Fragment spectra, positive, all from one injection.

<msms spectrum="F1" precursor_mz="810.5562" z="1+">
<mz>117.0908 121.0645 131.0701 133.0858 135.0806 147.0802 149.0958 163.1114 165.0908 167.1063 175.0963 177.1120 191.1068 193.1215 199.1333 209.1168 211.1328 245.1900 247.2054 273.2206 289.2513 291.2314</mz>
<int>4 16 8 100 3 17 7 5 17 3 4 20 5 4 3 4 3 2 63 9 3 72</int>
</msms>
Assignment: Tentatively CCCCCCCCCc1ccc(OCCOCCOCCOCCOCCOCCOCCOCCOCCOCCOCCOCCOCCO)cc1 or a related isomer (C41H76O14, [M+NH4]+). Likely class: Phenol ethers. Retention 6.5 min.
Assigned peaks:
m/z 291.2314 C19H31O2+
m/z 273.2206 C19H29O+
m/z 247.2054 C17H27O+
m/z 209.1168 C12H17O3+
m/z 193.1215 C12H17O2+
m/z 191.1068 C12H15O2+
m/z 177.1120 C8H17O4+
m/z 175.0963 C8H15O4+
m/z 165.0908 C10H13O2+
m/z 163.1114 C11H15O+
m/z 149.0958 C10H13O+
m/z 147.0802 C10H11O+
m/z 133.0858 C6H13O3+
m/z 131.0701 C6H11O3+
m/z 121.0645 C8H9O+
m/z 117.0908 C6H13O2+
Possible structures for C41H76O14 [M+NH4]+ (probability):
CCCCCCCCCc1ccc(OCCOCCOCCOCCOCCOCCOCCOCCOCCOCCOCCOCCOCCO)cc1, p=38%
CCC(C)CCC(CC)c1ccc(OCCOCCOCCOCCOCCOCCOCCOCCOCCOCCOCCOCCOCCO)cc1, p=6%
CCCCCCC(C)(C)c1ccc(OCCOCCOCCOCCOCCOCCOCCOCCOCCOCCOCCOCCOCCO)cc1, p=5%
CCCCCC(C)(CC)c1ccc(OCCOCCOCCOCCOCCOCCOCCOCCOCCOCCOCCOCCOCCO)cc1, p=4%
other, p=47%

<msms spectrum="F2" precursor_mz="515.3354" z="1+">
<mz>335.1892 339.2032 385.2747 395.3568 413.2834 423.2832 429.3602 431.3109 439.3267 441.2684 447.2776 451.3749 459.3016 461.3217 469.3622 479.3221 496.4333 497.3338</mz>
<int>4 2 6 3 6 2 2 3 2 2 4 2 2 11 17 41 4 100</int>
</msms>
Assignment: Ion formula probably C31H47O6+. This scan alone may not settle the call. Much of the strong signal is not assigned to this ion. Retention 6.6 min.

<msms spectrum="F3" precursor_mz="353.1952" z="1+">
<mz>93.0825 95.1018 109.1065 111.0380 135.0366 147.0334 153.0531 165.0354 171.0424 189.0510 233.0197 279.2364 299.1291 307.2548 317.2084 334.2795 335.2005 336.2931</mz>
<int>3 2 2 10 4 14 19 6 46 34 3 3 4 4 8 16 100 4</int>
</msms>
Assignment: The ion is C19H29O6+. This scan alone may not settle the call. Much of the strong signal is not assigned to this ion. Retention 6.5 min.

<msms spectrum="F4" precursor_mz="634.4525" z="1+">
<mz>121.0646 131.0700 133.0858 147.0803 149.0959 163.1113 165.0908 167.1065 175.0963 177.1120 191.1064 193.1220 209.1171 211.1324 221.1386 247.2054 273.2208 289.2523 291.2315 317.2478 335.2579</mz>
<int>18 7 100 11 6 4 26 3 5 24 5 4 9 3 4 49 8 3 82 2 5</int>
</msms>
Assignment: Tentatively Nonoxynol-9, CCCCCCCCCc1ccc(OCCOCCOCCOCCOCCOCCOCCOCCOCCO)cc1 (C33H60O10, [M+NH4]+). Likely class: Phenol ethers. Retention 6.6 min.
Assigned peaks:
m/z 335.2579 C21H35O3+
m/z 291.2315 C19H31O2+
m/z 273.2208 C19H29O+
m/z 247.2054 C17H27O+
m/z 209.1171 C12H17O3+
m/z 193.1220 C12H17O2+
m/z 191.1064 C12H15O2+
m/z 177.1120 C8H17O4+
m/z 175.0963 C8H15O4+
m/z 165.0908 C10H13O2+
m/z 149.0959 C10H13O+
m/z 147.0803 C10H11O+
m/z 133.0858 C6H13O3+
m/z 131.0700 C6H11O3+
m/z 121.0646 C8H9O+
Possible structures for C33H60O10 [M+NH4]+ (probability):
Nonoxynol-9, CCCCCCCCCc1ccc(OCCOCCOCCOCCOCCOCCOCCOCCOCCO)cc1, p=52%
CCC(C)CCC(CC)c1ccc(OCCOCCOCCOCCOCCOCCOCCOCCOCCO)cc1, p=7%
CCC(C)CC(C)(CC)c1ccc(OCCOCCOCCOCCOCCOCCOCCOCCOCCO)cc1, p=6%
CCCCCCC(C)(C)c1ccc(OCCOCCOCCOCCOCCOCCOCCOCCOCCO)cc1, p=5%
other, p=30%

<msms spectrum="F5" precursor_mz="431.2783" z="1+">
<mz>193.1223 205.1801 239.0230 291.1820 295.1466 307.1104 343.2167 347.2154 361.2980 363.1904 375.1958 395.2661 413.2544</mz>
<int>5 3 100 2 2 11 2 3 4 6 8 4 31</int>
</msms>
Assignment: Ion formula probably C26H39O5+. This scan alone may not settle the call. Much of the strong signal is not assigned to this ion. Retention 6.6 min.

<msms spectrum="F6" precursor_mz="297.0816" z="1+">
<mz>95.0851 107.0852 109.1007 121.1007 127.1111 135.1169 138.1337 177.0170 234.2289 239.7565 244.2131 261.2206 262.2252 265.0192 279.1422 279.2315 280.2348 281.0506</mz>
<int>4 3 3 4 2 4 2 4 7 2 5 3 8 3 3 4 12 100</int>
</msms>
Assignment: Tentatively Fluzinamide, CNC(=O)N1CC(Oc2cccc(C(F)(F)F)c2)C1 (C12H13F3N2O2, [M+Na]+). Retention 6.6 min.
Assigned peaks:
m/z 281.0506 C11H9F3N2NaO2+ loss of CH4
m/z 121.1007 C9H13+
Possible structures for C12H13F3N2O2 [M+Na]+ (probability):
Fluzinamide, CNC(=O)N1CC(Oc2cccc(C(F)(F)F)c2)C1, p=56%
other, p=44%

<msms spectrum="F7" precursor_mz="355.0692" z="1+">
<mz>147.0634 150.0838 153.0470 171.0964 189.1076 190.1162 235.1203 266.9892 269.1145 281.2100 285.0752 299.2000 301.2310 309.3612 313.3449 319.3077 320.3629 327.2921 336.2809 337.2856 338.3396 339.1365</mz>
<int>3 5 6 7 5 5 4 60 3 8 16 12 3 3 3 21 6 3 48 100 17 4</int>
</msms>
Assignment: Reads as siloxane background ion. This scan alone may not settle the call. Retention 6.6 min.

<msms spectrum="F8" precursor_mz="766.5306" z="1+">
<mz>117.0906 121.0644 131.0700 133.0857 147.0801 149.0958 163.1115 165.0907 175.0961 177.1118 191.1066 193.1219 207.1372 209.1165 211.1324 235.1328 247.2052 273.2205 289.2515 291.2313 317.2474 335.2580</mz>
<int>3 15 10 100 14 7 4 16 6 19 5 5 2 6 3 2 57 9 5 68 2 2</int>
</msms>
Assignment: Tentatively CCCCCCCCCc1ccc(OCCOCCOCCOCCOCCOCCOCCOCCOCCOCCOCCOCCO)cc1 or a related isomer (C39H72O13, [M+NH4]+). Likely class: Phenol ethers. Retention 6.5 min.
Assigned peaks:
m/z 291.2313 C19H31O2+
m/z 289.2515 C20H33O+
m/z 273.2205 C19H29O+
m/z 247.2052 C17H27O+
m/z 209.1165 C12H17O3+
m/z 193.1219 C12H17O2+
m/z 191.1066 C12H15O2+
m/z 177.1118 C8H17O4+
m/z 175.0961 C8H15O4+
m/z 165.0907 C10H13O2+
m/z 163.1115 C11H15O+
m/z 149.0958 C10H13O+
m/z 147.0801 C10H11O+
m/z 133.0857 C6H13O3+
m/z 131.0700 C6H11O3+
m/z 121.0644 C8H9O+
Possible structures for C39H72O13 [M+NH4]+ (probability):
CCCCCCCCCc1ccc(OCCOCCOCCOCCOCCOCCOCCOCCOCCOCCOCCOCCO)cc1, p=36%
CCC(C)CCC(CC)c1ccc(OCCOCCOCCOCCOCCOCCOCCOCCOCCOCCOCCOCCO)cc1, p=4%
CCCCCCC(C)(C)c1ccc(OCCOCCOCCOCCOCCOCCOCCOCCOCCOCCOCCOCCO)cc1, p=3%
other, p=57%

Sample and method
Source given for the study: soil microbial community
Acquired on: LTQ Orbitrap Velos Pro
Study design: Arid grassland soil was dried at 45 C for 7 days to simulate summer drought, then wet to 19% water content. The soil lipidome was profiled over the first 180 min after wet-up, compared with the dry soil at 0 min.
Material: arid grassland soil
Method: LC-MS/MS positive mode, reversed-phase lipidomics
Treatment: rewetting with water to 19% gravimetric water
Time: 10 min after wet-up
Title: Influence of drought and wet-up on the soil lipidome (PNNL Soils SFA)
Keywords: soil lipidomics, drought, wet-up
